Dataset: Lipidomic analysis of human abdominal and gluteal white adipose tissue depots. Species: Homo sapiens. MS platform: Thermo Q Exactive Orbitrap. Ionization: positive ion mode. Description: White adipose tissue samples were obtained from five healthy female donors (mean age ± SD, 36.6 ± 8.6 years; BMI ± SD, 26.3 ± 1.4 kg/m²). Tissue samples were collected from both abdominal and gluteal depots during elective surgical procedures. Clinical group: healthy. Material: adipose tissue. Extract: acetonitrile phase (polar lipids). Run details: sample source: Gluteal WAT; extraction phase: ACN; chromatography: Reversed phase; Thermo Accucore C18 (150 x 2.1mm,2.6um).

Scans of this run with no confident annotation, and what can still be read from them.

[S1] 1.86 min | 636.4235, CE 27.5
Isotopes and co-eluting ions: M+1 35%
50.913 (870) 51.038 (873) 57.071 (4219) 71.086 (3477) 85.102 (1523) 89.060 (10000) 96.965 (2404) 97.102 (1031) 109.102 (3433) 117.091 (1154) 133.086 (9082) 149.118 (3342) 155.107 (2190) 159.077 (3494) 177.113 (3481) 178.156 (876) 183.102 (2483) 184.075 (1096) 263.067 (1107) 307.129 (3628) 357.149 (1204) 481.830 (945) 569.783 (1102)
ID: Tentative composition C32H63NO9P+. This spectrum alone may not be enough to confirm it.
Annotated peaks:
184.075: C5H15NO4P+
183.102: C10H15O3+
155.107: C9H15O2+
149.118: C7H17O3+
117.091: C6H13O2+
109.102: C8H13+
97.102: C7H13+
85.102: C6H13+
71.086: C5H11+
57.071: C4H9+

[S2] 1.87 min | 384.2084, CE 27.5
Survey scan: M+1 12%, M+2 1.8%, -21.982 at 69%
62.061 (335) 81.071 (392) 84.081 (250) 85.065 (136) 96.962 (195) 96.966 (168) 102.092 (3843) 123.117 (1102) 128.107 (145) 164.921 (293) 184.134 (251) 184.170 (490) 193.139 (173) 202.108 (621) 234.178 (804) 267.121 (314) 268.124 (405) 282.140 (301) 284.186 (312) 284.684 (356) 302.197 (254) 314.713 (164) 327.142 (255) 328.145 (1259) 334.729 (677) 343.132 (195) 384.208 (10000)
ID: Ion formula C18H32NaO7+; adduct and structure open. The selected precursor is its M+1 isotope peak.

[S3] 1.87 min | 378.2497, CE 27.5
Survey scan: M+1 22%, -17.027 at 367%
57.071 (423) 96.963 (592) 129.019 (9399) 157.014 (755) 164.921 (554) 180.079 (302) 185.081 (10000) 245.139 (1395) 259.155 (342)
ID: [M+NH4]+ of C18H32O7, probably Tributyl citrate, CCCCOC(=O)CC(O)(CC(=O)OCCCC)C(=O)OCCCC. Class: Carboxylic acids and derivatives.
Annotated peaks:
245.139: C12H21O5+ (piece *C(O)(CC(=O)OCCCC)C(=O)OCCCC)
185.081: C9H13O4+
157.014: C6H5O5+
129.019: C5H5O4+
57.071: C4H9+ (piece *CCCC)
Structure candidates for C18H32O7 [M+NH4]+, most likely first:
Tributyl citrate, CCCCOC(=O)CC(O)(CC(=O)OCCCC)C(=O)OCCCC (0.73)
tris(2-methylpropyl) 2-hydroxypropane-1,2,3-tricarboxylate, CC(C)COC(=O)CC(O)(CC(=O)OCC(C)C)C(=O)OCC(C)C (0.05)
dibutyl 2-(1-butylperoxyethenyl)-2-hydroxybutanedioate, C=C(OOCCCC)C(O)(CC(=O)OCCCC)C(=O)OCCCC (0.03)
something else (0.19)
